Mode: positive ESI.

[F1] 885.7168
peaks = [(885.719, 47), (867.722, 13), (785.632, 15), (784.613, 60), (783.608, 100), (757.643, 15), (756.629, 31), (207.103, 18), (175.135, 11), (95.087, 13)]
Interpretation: Best ion formula, uncertain: C53H98NaO8+. This ion alone may not settle the call. Elutes at 413 s.

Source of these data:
Source given for the study: environmental samples
MS platform: Q-Exactive
Preparation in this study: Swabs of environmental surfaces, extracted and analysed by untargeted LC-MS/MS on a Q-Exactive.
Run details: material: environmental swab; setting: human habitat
Project: MS Human Habitat Group 2
